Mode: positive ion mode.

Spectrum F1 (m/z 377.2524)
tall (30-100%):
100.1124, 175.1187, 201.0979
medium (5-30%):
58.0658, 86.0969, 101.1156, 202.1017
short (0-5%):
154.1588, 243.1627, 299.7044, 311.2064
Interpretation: Fragments with one fitting formula: 100.1124 C6H14N+, 86.0969 C5H12N+, 58.0658 C3H8N+. No formula scored well. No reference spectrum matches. Eluted at 666 s.

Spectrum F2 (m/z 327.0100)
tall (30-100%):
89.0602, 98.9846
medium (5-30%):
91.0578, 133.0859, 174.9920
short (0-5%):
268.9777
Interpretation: Fragments with one fitting formula: 89.0602 C4H9O2+. No formula scored well. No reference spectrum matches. Eluted at 704 s.

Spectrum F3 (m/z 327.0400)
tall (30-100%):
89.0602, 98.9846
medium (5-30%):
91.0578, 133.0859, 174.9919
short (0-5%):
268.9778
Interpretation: Fragments with one fitting formula: 133.0859 C6H13O3+, 89.0602 C4H9O2+. No formula scored well. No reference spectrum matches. Eluted at 706 s.

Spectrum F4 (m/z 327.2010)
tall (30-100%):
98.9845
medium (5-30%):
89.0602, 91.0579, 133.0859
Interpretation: Best ion formula, uncertain: C14H31O8+. The call may need more than this one scan. Some main peaks are unassigned, so the spectrum may be mixed. Eluted at 697 s.

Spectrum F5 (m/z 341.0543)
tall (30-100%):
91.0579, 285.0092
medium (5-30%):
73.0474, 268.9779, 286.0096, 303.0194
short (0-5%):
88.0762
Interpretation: Formula candidates: C12H13N4O6S+, score 0.10. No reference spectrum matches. Eluted at 675 s.

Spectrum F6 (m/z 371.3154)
tall (30-100%):
71.0862 [C5H11+], 89.0602, 91.0579, 101.0601 [C5H9O2+], 111.0443 [C6H7O2+], 129.0547 [C6H9O3+], 147.0650 [C6H11O4+]
medium (5-30%):
55.0550 [C4H7+], 57.0707 [C4H9+ (*CCCC)], 73.0290 [C3H5O2+], 73.0475, 83.0497 [C5H7O+], 118.0865, 130.0578, 133.0860, 267.0452, 285.0090
short (0-5%):
102.0637, 148.0678, 215.0873, 286.0096, 299.0613, 303.0199, 311.0340
Interpretation: [M+H]+ of C22H42O4, probably Di(2-ethylhexyl) adipate, CCCCC(CC)COC(=O)CCCCC(=O)OCC(CC)CCCC. Likely class: Fatty Acyls. Eluted at 703 s.
Chance of each structure for C22H42O4 [M+H]+: Di(2-ethylhexyl) adipate, CCCCC(CC)COC(=O)CCCCC(=O)OCC(CC)CCCC: 85%; something else: 15%

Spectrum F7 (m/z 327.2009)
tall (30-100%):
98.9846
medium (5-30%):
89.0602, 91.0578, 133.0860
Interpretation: Best ion formula, uncertain: C14H31O8+. The call may need more than this one scan. Some main peaks are unassigned, so the spectrum may be mixed. Eluted at 710 s.

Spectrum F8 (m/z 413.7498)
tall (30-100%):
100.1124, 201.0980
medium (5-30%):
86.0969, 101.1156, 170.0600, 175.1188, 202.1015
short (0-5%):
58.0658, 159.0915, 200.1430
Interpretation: Fragments with one fitting formula: 100.1124 C6H14N+, 86.0969 C5H12N+. No formula scored well. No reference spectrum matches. Eluted at 680 s.

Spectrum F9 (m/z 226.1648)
tall (30-100%):
89.0602 [C4H9O2+], 133.0859 [C6H13O3+ (C3H11NO2 lost)], 195.1225 [C8H19O5+ (CH5N lost)], 207.1854
medium (5-30%):
57.0707 [C4H9+], 105.0703 [C8H9+], 107.0706 [C4H11O3+], 151.0965 [C6H15O4+ (C3H9NO lost)], 181.9507, 208.1888
short (0-5%):
81.0704 [C6H9+], 83.0861 [C6H11+], 90.0635, 95.0860 [C7H11+], 137.9716, 147.1166, 163.9401, 177.1124 [C8H17O4+ (CH7NO lost)]
Interpretation: Ion C9H24NO5+, likely [M+NH4]+ of C9H20O5; structure open. Likely class: Organooxygen compounds. Eluted at 704 s.
Chance of each structure for C9H20O5 [M+NH4]+: COCCOCCOCCOCCO: 38%; something else: 62%

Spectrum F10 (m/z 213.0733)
tall (30-100%):
89.0602 [C4H9O2+], 133.0859 [C6H13O3+ (C2HNaO2 lost)]
medium (5-30%):
88.0762, 90.0635, 107.0705 [C4H11O3+], 151.0963, 195.1224, 213.0730 [precursor]
short (0-5%):
177.1119
Interpretation: Ion C8H14NaO5+, likely [M+Na]+ of C8H14O5; structure open. This ion alone may not settle the call. Eluted at 700 s.

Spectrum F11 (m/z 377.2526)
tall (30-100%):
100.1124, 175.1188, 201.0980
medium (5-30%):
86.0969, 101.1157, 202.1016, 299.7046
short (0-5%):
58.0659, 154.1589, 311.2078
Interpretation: Fragments with one fitting formula: 100.1124 C6H14N+, 86.0969 C5H12N+. No formula scored well. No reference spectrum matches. Eluted at 663 s.

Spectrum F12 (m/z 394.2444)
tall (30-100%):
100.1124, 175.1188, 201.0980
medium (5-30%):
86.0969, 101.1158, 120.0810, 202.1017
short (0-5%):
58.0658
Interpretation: Fragments with one fitting formula: 120.0810 C8H10N+, 100.1124 C6H14N+, 86.0969 C5H12N+. No formula scored well. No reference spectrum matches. Eluted at 677 s.

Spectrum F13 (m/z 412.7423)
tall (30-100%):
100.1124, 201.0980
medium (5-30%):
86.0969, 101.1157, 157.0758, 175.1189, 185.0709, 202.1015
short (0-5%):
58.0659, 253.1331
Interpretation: Fragments with one fitting formula: 100.1124 C6H14N+, 86.0969 C5H12N+. No formula scored well. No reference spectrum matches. Eluted at 664 s.

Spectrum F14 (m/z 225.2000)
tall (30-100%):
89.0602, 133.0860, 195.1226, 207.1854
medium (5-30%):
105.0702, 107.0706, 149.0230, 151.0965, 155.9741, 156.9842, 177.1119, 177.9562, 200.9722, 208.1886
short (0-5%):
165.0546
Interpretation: No formula scored well. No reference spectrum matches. Eluted at 704 s.

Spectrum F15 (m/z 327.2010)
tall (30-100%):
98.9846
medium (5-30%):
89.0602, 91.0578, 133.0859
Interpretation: Composition C14H31O8+; not identified further. This ion alone may not settle the call. Some main peaks are unassigned, so the spectrum may be mixed. Eluted at 672 s.

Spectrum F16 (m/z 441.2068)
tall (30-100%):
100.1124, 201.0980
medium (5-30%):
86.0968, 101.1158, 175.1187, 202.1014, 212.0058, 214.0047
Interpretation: Fragments with one fitting formula: 100.1124 C6H14N+, 86.0968 C5H12N+. No formula scored well. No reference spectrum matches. Eluted at 710 s.

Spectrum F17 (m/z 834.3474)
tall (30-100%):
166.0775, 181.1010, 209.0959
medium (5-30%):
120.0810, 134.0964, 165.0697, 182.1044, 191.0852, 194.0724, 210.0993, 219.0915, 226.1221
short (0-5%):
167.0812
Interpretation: Fragments with one fitting formula: 134.0964 C9H12N+, 120.0810 C8H10N+. No formula scored well. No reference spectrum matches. Eluted at 663 s.

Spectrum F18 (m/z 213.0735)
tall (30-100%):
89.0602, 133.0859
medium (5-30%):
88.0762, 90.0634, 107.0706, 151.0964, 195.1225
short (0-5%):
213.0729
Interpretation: Fragments with one fitting formula: 133.0859 C6H13O3+, 107.0706 C4H11O3+, 89.0602 C4H9O2+. No formula scored well. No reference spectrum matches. Eluted at 673 s.

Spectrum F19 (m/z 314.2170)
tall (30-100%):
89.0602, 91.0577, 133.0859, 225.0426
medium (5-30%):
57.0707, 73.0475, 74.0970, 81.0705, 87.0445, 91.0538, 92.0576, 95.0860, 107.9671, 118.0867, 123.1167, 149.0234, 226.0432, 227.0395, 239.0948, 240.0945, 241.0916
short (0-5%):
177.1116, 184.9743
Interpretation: Ion C13H32NO7+, likely [M+NH4]+ of C13H28O7; structure open. Eluted at 707 s.

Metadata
Organism or sample type: Theonella swinhoei
Mass spectrometer: Q Exactive
Preparation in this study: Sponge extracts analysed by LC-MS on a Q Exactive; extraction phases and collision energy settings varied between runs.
Project: Theonella swinhoei (white chemotype)
MassIVE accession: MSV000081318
